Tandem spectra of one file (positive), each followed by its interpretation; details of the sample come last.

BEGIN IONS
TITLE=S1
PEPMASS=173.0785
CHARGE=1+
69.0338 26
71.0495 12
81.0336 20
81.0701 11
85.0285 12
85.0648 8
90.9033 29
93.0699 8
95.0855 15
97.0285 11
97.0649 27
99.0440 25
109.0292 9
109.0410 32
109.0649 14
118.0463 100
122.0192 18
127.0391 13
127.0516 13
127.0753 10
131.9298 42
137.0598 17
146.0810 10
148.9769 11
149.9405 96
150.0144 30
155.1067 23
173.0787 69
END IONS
Tentative composition C6H14NaO4+. Some main peaks are unassigned, so the spectrum may be mixed. tR 0.8 min.

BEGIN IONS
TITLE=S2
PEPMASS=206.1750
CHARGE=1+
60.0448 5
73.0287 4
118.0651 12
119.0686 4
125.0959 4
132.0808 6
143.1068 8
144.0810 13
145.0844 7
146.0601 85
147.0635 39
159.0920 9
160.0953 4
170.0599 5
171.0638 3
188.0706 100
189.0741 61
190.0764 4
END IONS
Tentative composition C10H24NO3+. A better scan would help confirm this. Some main peaks are unassigned, so the spectrum may be mixed. tR 0.9 min.

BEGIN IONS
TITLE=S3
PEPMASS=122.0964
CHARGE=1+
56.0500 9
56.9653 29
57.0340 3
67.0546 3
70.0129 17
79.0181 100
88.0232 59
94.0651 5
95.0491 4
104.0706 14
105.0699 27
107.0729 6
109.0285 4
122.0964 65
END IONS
Composition C8H12N+; not identified further. A better scan would help confirm this. Some main peaks are unassigned, so the spectrum may be mixed. tR 0.7 min.

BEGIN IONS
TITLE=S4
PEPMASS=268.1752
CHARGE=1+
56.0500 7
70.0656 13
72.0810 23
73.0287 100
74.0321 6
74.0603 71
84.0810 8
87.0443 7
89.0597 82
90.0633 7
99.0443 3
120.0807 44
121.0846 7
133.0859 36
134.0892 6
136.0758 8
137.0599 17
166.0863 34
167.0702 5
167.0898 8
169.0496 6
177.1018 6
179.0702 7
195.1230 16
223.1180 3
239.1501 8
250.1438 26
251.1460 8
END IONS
Likely formula C11H25NO6 ([M+H]+, ion C11H26NO6+). tR 0.7 min.
Ranked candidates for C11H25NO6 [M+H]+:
- NCOCCOCCOCCOCCOCCO (in silico) (17%)
- not listed (83%)
Peaks:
- 56.0500: C3H6N+
- 70.0656: C4H8N+
- 72.0810: C4H10N+
- 73.0287: C3H5O2+
- 74.0603: C3H8NO+
- 84.0810: C5H10N+
- 87.0443: C4H7O2+
- 89.0597: C4H9O2+
- 120.0807: C8H10N+
- 133.0859: C6H13O3+
- 136.0758: C8H10NO+
- 137.0599: C8H9O2+
- 166.0863: C9H12NO2+
- 195.1230: C8H19O5+ (C3H7NO lost)
- 239.1501: C10H23O6+ (CH3N lost)

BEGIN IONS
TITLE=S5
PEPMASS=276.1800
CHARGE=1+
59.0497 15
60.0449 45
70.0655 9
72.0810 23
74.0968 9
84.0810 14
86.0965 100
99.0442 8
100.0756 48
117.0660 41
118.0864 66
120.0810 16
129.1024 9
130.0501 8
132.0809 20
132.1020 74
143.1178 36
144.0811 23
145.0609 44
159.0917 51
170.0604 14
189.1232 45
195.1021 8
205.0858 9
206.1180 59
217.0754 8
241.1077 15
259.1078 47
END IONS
Tentative composition C13H26NO5+. A better scan would help confirm this. tR 0.8 min.
Peaks:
- 59.0497: C3H7O+
- 60.0449: C2H6NO+
- 70.0655: C4H8N+
- 72.0810: C4H10N+
- 74.0968: C4H12N+
- 84.0810: C5H10N+
- 86.0965: C5H12N+
- 99.0442: C5H7O2+
- 100.0756: C5H10NO+
- 118.0864: C5H12NO2+
- 120.0810: C8H10N+
- 130.0501: C5H8NO3+
- 132.0809: C9H10N+
- 132.1020: C6H14NO2+
- 144.0811: C10H10N+
- 195.1021: C11H15O3+ (C2H11NO2 lost)
- 206.1180: C12H16NO2+ (CH10O3 lost)

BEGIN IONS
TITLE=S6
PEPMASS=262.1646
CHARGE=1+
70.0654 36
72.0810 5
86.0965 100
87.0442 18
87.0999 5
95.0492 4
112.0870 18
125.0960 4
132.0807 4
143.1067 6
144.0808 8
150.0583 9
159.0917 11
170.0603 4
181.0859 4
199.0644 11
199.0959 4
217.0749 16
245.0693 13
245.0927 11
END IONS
Composition C12H24NO5+; not identified further. A better scan would help confirm this. tR 0.8 min.
Peaks:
- 87.0442: C4H7O2+
- 95.0492: C6H7O+
- 125.0960: C8H13O+
- 143.1067: C8H15O2+

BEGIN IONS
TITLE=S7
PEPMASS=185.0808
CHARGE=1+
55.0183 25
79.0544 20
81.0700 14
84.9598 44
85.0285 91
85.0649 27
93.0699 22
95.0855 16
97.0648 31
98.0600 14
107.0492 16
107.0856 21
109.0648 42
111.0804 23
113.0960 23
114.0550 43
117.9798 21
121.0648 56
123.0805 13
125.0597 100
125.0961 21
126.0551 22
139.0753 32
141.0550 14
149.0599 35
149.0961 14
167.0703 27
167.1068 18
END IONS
Mass differences fit 2 H2O to 149.0599, CH2O2 to 139.0753, C2H4O2 to 125.0597, CH2O2 + H2O to 121.0648. By mass alone: 141.0550 C7H9O3+, 114.0550 C5H8NO2+, 107.0856 C8H11+, 95.0855 C7H11+, 93.0699 C7H9+, 85.0285 C4H5O2+, 81.0700 C6H9+, 79.0544 C6H7+, 55.0183 C3H3O+. tR 0.7 min.

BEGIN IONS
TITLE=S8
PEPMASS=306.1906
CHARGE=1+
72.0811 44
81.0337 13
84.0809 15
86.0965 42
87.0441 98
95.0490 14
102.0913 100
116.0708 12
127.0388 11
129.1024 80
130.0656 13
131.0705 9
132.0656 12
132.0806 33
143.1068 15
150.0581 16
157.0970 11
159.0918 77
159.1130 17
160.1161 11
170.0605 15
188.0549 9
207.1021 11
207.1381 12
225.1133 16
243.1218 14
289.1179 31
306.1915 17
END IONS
Tentative composition C14H28NO6+. A better scan would help confirm this. tR 0.8 min.
Peaks:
- 72.0811: C4H10N+
- 81.0337: C5H5O+
- 84.0809: C5H10N+
- 86.0965: C5H12N+
- 87.0441: C4H7O2+
- 95.0490: C6H7O+
- 102.0913: C5H12NO+
- 116.0708: C5H10NO2+
- 127.0388: C6H7O3+
- 130.0656: C9H8N+
- 131.0705: C6H11O3+
- 132.0656: C5H10NO3+
- 132.0806: C9H10N+
- 143.1068: C8H15O2+
- 207.1021: C12H15O3+ (C2H13NO3 lost)
- 207.1381: C13H19O2+ (CH9NO4 lost)
- 225.1133: C12H17O4+ (C2H11NO2 lost)
- 243.1218: C12H19O5+ (C2H9NO lost)
- 306.1915: C14H28NO6+ (precursor)

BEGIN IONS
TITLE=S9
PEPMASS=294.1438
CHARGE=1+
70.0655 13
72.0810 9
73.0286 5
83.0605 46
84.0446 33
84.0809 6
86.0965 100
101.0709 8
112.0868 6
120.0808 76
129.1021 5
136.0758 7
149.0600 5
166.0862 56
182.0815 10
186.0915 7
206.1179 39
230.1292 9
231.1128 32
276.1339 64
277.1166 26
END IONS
Tentatively Gln-Phe, NC(=O)CCC(N)C(=O)NC(Cc1ccccc1)C(=O)O or a related isomer (C14H19N3O4, [M+H]+). Class: Carboxylic acids and derivatives. tR 0.9 min.
Ranked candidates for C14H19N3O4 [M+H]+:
- Gln-Phe, NC(=O)CCC(N)C(=O)NC(Cc1ccccc1)C(=O)O (42%)
- Phe-Gln, NC(=O)CCC(NC(=O)C(N)Cc1ccccc1)C(=O)O (3%)
- not listed (55%)
Peaks:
- 70.0655: C4H8N+
- 72.0810: C4H10N+
- 73.0286: C3H5O2+
- 83.0605: C4H7N2+
- 84.0446: C4H6NO+
- 84.0809: C5H10N+
- 86.0965: C5H12N+
- 101.0709: C4H9N2O+
- 112.0868: C5H10N3+
- 120.0808: C8H10N+
- 129.1021: C6H13N2O+
- 136.0758: C8H10NO+
- 149.0600: C9H9O2+
- 166.0862: C9H12NO2+
- 182.0815: C9H12NO3+
- 186.0915: C12H12NO+
- 206.1179: C12H16NO2+ (C2H4N2O2 lost)
- 230.1292: C13H16N3O+ (CH2O2 + H2O lost)
- 231.1128: C13H15N2O2+ (CH5NO2 lost)
- 276.1339: C14H18N3O3+ (H2O lost)
- 277.1166: C14H17N2O4+ (NH3 lost)

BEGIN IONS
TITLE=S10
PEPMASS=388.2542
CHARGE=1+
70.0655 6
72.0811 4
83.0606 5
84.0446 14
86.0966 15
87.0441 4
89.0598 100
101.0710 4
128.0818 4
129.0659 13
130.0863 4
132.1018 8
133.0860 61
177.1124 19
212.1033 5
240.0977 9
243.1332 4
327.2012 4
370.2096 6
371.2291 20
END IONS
[M+NH4]+ of C16H34O9, probably Octaethylene glycol, OCCOCCOCCOCCOCCOCCOCCOCCO. Class: Organooxygen compounds. tR 0.7 min.
Ranked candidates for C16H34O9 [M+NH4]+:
- Octaethylene glycol, OCCOCCOCCOCCOCCOCCOCCOCCO (86%)
- not listed (14%)
Peaks:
- 87.0441: C4H7O2+
- 89.0598: C4H9O2+ (piece *CCOCCO)
- 133.0860: C6H13O3+ (piece *CCOCCOCCO)
- 177.1124: C8H17O4+ (piece *CCOCCOCCOCCO)
- 371.2291: C16H35O9+ (NH3 lost)

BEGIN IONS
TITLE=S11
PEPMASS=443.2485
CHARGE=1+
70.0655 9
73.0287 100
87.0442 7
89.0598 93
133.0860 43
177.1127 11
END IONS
Likely formula C19H38O11 ([M+H]+, ion C19H39O11+). tR 0.8 min.
Ranked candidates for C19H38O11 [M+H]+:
- O=COCCOCCOCCOCCOCCOCCOCCOCCOCCO (in silico) (17%)
- O=C(O)CCOCCOCCOCCOCCOCCOCCOCCOCCO (5%)
- not listed (78%)
Peaks:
- 73.0287: C3H5O2+
- 87.0442: C4H7O2+
- 89.0598: C4H9O2+
- 133.0860: C6H13O3+
- 177.1127: C8H17O4+

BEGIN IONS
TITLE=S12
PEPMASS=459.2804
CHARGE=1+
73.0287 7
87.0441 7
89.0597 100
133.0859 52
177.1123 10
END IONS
Tentatively decaethylene glycol, OCCOCCOCCOCCOCCOCCOCCOCCOCCOCCO (C20H42O11, [M+H]+). Class: Organooxygen compounds. tR 0.7 min.
Ranked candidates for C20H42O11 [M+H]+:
- decaethylene glycol, OCCOCCOCCOCCOCCOCCOCCOCCOCCOCCO (67%)
- not listed (33%)
Peaks:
- 73.0287: C3H5O2+
- 87.0441: C4H7O2+
- 89.0597: C4H9O2+
- 133.0859: C6H13O3+
- 177.1123: C8H17O4+

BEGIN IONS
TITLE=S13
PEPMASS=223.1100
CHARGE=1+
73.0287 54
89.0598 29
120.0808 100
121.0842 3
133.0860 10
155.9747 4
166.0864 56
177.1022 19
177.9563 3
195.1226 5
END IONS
By mass alone: 89.0598 C4H9O2+, 73.0287 C3H5O2+. Commonly read as 89.0598 (polyethylene glycol unit), though other structures fit. tR 0.8 min.

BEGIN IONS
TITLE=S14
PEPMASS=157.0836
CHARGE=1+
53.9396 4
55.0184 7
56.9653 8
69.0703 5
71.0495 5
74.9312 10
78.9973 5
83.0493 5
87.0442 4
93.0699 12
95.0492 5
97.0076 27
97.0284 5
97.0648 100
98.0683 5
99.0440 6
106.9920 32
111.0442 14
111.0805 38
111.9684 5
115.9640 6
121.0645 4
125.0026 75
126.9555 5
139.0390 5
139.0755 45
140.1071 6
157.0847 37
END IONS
Tentative composition C6H14NaO3+. A better scan would help confirm this. tR 0.7 min.

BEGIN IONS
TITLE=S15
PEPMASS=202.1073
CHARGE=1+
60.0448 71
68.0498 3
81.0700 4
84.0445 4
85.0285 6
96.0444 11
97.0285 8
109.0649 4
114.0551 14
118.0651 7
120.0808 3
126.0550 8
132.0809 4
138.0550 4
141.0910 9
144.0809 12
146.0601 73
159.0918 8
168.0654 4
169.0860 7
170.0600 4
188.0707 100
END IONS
Composition C9H16NO4+; not identified further. tR 0.9 min.

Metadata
Source given for the study: environmental samples
Acquired on: Q Exactive
Preparation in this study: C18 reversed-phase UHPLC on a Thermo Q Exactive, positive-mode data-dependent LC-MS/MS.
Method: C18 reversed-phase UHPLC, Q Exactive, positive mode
Title: EMP 500 Metabolomics
